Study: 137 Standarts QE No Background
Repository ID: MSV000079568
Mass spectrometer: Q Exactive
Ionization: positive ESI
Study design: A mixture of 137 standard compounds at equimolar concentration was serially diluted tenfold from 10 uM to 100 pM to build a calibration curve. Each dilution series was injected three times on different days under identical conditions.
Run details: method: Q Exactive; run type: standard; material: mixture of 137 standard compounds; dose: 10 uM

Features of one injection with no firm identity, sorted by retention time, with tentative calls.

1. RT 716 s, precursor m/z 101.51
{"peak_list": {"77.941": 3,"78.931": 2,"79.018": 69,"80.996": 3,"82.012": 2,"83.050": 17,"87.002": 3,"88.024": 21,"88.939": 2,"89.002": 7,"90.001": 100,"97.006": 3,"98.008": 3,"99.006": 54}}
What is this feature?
No confident formula. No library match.

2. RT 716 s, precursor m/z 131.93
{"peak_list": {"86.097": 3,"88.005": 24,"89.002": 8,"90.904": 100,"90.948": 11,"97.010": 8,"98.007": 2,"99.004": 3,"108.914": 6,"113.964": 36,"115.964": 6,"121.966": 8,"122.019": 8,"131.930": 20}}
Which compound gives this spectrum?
Probably not a sample metabolite as such: iron adduct ion, FeC2H3NCl+. Estimated probability 0.97.

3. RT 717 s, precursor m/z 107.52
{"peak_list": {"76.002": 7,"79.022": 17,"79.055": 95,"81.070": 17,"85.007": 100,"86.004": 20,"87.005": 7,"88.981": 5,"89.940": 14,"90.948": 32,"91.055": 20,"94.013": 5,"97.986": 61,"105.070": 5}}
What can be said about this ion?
No confident formula. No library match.

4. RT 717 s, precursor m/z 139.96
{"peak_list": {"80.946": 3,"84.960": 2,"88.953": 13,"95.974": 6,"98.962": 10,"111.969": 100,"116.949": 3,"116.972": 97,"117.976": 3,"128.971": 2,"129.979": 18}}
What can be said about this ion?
Reads as inorganic or metal-containing ion. Estimated probability 0.80.

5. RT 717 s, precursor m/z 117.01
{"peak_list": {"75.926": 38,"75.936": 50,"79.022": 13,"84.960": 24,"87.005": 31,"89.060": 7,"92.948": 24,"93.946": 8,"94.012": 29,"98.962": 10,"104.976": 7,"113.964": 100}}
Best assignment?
Reads as inorganic or metal-containing ion. Estimated probability 0.80.

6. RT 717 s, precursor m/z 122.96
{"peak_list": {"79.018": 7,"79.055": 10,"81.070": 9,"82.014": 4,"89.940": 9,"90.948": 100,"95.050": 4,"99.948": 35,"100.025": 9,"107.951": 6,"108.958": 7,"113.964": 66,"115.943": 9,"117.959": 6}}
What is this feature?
Reads as inorganic or metal-containing ion. Estimated probability 0.80.

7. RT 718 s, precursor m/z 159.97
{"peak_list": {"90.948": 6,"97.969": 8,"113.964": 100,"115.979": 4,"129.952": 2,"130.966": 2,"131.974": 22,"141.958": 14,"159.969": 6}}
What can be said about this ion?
Reads as inorganic or metal-containing ion. Estimated probability 0.80.

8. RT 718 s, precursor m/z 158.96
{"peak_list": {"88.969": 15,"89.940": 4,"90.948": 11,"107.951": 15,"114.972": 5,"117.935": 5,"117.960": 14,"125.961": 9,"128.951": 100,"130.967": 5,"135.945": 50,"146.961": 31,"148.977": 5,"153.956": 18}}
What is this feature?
Reads as inorganic or metal-containing ion. Estimated probability 0.80.

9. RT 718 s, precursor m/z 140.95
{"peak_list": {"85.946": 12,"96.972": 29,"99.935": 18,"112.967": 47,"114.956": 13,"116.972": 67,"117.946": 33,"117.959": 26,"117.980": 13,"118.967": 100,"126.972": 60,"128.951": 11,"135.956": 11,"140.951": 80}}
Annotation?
Reads as inorganic or metal-containing ion. Estimated probability 0.80.

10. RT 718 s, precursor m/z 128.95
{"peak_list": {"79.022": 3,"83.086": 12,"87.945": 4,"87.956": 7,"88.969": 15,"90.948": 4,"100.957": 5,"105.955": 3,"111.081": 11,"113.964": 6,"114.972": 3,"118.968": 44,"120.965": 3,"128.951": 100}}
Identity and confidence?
Reads as inorganic or metal-containing ion. Estimated probability 0.80.

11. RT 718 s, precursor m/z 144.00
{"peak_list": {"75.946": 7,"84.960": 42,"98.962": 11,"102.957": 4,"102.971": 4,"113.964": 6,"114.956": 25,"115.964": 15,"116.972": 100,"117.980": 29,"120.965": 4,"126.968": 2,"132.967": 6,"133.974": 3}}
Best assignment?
Reads as inorganic or metal-containing ion. Estimated probability 0.80.

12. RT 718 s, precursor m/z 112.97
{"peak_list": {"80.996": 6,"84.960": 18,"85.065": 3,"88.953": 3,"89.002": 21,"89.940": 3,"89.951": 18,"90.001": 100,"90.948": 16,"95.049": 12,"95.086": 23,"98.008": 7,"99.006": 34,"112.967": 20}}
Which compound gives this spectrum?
No confident formula. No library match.

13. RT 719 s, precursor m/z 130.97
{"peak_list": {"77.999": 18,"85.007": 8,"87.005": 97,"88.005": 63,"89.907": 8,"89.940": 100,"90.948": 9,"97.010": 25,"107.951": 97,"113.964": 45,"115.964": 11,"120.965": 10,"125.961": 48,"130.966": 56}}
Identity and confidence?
Reads as inorganic or metal-containing ion. Estimated probability 0.80.

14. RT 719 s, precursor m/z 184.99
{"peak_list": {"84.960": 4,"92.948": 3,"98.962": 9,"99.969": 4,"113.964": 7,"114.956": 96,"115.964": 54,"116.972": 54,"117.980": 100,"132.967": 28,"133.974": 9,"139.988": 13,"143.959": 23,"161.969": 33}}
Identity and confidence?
Reads as inorganic or metal-containing ion. Estimated probability 0.80.

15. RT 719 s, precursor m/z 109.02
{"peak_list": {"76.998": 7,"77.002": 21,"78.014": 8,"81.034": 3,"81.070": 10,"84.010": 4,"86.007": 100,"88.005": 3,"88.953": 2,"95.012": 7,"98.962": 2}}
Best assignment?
No confident formula. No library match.

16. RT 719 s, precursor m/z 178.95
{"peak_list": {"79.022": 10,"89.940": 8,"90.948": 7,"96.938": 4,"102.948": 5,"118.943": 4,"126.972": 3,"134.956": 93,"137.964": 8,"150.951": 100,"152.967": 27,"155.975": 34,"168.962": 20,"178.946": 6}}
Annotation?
Reads as inorganic or metal-containing ion. Estimated probability 0.80.

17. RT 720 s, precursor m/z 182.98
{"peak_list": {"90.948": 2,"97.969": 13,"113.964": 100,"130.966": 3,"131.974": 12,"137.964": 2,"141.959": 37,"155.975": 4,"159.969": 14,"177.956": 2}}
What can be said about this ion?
Reads as inorganic or metal-containing ion. Estimated probability 0.80.
